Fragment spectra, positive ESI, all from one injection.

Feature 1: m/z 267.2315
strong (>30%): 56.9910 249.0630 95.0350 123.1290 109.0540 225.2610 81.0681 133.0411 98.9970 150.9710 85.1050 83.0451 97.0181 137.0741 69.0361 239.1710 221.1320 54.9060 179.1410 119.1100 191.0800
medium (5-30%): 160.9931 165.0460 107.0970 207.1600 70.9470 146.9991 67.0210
Tentative composition C17H31O2+. This scan alone may not settle the call. Much of the strong signal is not assigned to this ion. Retention time: 712 s.

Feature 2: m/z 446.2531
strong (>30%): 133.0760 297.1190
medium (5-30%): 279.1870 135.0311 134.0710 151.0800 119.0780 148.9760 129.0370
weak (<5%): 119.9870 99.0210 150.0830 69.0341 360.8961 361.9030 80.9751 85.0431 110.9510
Tentative composition C25H36NO6+. This scan alone may not settle the call. Much of the strong signal is not assigned to this ion. Retention time: 712 s.

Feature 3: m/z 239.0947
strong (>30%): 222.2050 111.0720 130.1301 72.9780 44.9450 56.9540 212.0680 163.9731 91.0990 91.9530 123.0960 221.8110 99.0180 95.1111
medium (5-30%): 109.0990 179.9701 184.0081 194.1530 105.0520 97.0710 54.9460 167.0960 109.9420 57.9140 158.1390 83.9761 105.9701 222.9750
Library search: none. No formula scored well. Retention time: 712 s.

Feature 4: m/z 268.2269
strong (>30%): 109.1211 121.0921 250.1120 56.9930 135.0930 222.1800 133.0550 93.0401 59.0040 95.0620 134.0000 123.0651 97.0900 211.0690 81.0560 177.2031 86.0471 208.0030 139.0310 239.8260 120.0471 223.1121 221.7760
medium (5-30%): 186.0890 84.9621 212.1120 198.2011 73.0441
Tentative composition C16H30NO2+. Much of the strong signal is not assigned to this ion. Retention time: 712 s.

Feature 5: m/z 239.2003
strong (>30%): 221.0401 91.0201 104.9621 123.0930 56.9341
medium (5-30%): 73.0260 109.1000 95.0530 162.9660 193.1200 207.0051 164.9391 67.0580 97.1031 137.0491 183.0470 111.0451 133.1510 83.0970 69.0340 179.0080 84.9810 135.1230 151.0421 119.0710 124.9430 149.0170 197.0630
Tentative composition C15H27O2+. Much of the strong signal is not assigned to this ion. Retention time: 712 s.

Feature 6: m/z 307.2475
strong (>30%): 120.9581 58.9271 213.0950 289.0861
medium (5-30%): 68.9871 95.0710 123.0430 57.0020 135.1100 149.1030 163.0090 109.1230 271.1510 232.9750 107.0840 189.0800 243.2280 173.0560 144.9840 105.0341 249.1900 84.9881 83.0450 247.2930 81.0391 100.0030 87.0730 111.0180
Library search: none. No formula scored well. Retention time: 711 s.

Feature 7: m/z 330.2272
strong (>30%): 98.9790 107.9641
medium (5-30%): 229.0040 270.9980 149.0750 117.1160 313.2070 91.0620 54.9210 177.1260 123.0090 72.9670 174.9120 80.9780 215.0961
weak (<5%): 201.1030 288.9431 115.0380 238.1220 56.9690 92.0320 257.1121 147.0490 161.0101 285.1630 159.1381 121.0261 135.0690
Tentative composition C17H32NO5+. Much of the strong signal is not assigned to this ion. Retention time: 712 s.

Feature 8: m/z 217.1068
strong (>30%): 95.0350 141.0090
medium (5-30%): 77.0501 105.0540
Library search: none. No formula scored well. Retention time: 711 s.

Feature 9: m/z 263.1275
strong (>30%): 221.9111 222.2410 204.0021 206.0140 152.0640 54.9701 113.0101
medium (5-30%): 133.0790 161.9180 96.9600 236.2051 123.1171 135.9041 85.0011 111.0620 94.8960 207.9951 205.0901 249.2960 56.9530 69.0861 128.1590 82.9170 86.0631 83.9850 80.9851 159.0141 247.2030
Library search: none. No formula scored well. Retention time: 712 s.

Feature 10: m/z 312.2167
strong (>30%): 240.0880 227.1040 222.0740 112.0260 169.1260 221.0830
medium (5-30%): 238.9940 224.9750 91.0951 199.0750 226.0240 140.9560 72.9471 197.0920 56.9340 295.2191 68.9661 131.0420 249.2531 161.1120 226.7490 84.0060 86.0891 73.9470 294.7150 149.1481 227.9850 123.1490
Tentative composition C17H30NO4+. This ion alone may not settle the call. Much of the strong signal is not assigned to this ion. Retention time: 712 s.

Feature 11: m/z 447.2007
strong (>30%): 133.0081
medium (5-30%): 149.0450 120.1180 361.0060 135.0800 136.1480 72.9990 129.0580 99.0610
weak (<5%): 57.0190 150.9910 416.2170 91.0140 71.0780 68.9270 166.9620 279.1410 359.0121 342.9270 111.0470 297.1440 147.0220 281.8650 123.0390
Tentative composition C24H31O8+. This scan alone may not settle the call. Much of the strong signal is not assigned to this ion. Retention time: 713 s.

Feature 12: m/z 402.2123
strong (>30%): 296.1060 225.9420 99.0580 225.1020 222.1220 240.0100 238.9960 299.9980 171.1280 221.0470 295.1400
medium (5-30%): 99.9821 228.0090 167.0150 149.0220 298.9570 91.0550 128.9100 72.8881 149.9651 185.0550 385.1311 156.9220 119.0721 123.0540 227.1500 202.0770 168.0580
Likely siloxane background ion. This scan alone may not settle the call. Retention time: 712 s.

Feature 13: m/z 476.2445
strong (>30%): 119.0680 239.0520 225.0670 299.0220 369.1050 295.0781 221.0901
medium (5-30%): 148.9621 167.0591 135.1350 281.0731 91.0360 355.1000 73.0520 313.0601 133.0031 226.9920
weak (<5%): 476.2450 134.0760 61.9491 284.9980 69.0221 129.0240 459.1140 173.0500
Likely siloxane background ion. This scan alone may not settle the call. Retention time: 713 s.

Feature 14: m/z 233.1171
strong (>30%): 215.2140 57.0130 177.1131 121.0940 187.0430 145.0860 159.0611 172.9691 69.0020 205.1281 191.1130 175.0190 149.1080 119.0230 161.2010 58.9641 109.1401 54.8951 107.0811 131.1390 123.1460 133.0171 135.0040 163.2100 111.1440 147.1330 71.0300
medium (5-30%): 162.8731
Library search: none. No formula scored well. Retention time: 710 s.

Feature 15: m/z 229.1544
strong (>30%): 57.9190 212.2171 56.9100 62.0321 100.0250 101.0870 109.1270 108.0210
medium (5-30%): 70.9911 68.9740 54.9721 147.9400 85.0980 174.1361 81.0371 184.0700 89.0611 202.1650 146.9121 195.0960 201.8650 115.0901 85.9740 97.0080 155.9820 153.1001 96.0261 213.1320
Tentative composition C11H21N2O3+. This scan alone may not settle the call. Much of the strong signal is not assigned to this ion. Retention time: 711 s.

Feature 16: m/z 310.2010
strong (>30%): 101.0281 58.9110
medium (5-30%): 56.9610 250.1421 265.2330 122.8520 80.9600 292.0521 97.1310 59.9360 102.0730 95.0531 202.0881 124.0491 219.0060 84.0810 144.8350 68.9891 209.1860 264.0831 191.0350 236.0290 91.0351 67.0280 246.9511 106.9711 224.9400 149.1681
Tentative composition C17H28NO4+. Much of the strong signal is not assigned to this ion. Retention time: 711 s.

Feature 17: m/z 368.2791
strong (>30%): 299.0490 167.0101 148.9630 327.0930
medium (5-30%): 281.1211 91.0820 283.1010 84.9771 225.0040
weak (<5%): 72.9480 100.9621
Tentative composition C21H38NO4+. This scan alone may not settle the call. Much of the strong signal is not assigned to this ion. Retention time: 712 s.

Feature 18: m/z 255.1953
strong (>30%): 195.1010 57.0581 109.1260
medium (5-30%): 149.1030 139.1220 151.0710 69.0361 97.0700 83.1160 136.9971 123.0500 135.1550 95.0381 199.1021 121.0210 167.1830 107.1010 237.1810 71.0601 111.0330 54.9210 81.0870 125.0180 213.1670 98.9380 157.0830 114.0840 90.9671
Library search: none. No formula scored well. Retention time: 711 s.

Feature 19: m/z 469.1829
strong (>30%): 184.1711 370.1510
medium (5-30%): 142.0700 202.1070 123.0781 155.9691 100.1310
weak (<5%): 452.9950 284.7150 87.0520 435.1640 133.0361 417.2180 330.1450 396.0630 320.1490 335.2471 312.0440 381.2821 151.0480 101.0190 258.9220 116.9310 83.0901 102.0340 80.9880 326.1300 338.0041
Tentative composition C24H30NaO8+. This ion alone may not settle the call. Much of the strong signal is not assigned to this ion. Retention time: 711 s.

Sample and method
Species: Homo sapiens
MS platform: Orbitrap Eclipse
Preparation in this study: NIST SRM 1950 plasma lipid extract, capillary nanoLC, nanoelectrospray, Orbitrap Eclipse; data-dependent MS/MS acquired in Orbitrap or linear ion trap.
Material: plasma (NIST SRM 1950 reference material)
Method: MS/MS in quadrupole linear ion trap
Data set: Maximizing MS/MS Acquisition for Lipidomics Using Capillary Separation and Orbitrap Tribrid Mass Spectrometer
